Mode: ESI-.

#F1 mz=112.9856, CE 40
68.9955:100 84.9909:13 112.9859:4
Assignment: Losses from the precursor: CO to 84.9909, CO2 to 68.9955. Assigned ions: 84.9909 CF3O-, 68.9955 CF3-. Tentatively Trifluoroacetic acid, O=C(O)C(F)(F)F or a related isomer (C2HF3O2, [M-H]-). Estimated probability 0.52. RT 2.2 min.
Ranked candidates for C2HF3O2 [M-H]-: Trifluoroacetic acid, O=C(O)C(F)(F)F: 0.48 | something else: 0.52

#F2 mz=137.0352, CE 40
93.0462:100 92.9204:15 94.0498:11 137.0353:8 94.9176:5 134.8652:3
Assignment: Losses from the precursor: CO2 to 93.0462. Ion formula probably C6H5N2O2-. This spectrum alone may not be enough to confirm it. Estimated probability 0.84. The spectrum may be mixed. RT 2.2 min.

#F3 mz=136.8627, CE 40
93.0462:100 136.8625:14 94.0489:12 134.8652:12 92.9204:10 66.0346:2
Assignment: Reads as inorganic or metal-containing ion. This scan alone may not settle the call. Estimated probability 0.78. The spectrum may be mixed. RT 2.2 min.

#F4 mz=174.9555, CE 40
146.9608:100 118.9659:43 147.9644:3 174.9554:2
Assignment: Likely calcium adduct ion: CaC3H3O6-. Estimated probability 0.89. RT 2.2 min.

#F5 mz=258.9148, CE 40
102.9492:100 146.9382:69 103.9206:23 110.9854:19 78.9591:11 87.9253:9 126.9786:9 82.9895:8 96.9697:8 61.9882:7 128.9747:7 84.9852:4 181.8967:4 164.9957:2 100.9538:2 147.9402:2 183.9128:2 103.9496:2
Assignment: Reads as inorganic or metal-containing ion. Estimated probability 0.80. RT 2.2 min.

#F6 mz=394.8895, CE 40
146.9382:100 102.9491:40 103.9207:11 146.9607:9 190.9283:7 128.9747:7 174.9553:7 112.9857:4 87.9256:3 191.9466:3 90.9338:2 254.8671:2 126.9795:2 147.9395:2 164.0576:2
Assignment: Reads as inorganic or metal-containing ion. Estimated probability 0.80. RT 2.2 min.

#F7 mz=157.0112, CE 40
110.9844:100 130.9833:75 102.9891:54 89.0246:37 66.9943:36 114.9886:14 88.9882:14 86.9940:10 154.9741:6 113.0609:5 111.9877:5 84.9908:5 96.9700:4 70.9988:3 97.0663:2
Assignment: Ion formula C4H6NaO5-; adduct and structure open. Another ion of the same compound would help confirm this. Much of the strong signal is not assigned to this ion. The spectrum may be mixed. RT 2.2 min.

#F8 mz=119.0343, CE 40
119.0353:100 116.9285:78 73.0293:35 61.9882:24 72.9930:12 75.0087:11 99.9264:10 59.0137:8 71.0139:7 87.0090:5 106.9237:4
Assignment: Losses from the precursor: CH2O2 to 73.0293, C2H6O to 72.9930, C2H4O2 to 59.0137. RT 2.2 min.

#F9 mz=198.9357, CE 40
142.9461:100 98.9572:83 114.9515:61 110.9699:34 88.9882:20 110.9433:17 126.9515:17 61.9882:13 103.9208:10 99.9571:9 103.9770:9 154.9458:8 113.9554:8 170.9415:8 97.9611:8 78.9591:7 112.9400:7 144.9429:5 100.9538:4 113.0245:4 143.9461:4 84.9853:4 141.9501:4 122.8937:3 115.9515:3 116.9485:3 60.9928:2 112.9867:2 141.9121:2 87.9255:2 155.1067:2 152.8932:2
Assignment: Reads as inorganic or metal-containing ion. Estimated probability 0.80. RT 2.2 min.

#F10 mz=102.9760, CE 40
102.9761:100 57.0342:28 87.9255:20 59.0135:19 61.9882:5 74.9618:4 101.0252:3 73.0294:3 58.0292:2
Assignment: Not annotated. The spectrum may be mixed. RT 2.3 min.

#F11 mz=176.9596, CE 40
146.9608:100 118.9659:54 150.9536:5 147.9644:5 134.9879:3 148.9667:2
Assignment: Reads as inorganic or metal-containing ion. Estimated probability 0.80. The spectrum may be mixed. RT 2.3 min.

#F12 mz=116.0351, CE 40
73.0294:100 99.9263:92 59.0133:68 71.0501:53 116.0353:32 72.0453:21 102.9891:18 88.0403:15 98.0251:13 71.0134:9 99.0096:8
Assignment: Losses from the precursor: H2O to 98.0251, CO to 88.0403, HNCO to 73.0294, CO2 to 72.0453. RT 2.3 min.

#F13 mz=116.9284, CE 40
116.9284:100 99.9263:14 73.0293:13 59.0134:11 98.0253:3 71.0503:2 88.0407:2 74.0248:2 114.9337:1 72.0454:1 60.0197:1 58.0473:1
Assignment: No confident match or formula. RT 2.3 min.

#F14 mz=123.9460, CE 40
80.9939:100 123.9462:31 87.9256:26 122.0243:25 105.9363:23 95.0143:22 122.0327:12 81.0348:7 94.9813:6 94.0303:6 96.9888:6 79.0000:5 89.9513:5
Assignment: Losses from the precursor: H2O to 105.9363, 2 H2O to 87.9256. RT 2.3 min.

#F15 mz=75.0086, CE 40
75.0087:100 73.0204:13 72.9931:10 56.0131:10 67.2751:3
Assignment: Ion formula probably C2H3O3-. RT 2.3 min.

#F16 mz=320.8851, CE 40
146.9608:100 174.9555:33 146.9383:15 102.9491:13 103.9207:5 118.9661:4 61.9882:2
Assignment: Reads as inorganic or metal-containing ion. Estimated probability 0.80. RT 2.3 min.

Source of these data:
Source: Caenorhabditis elegans
Run details: fraction: 4.5-5 min; method: negative mode; treatment: heat shock; fractionation: fraction 4.5-5 min
Study: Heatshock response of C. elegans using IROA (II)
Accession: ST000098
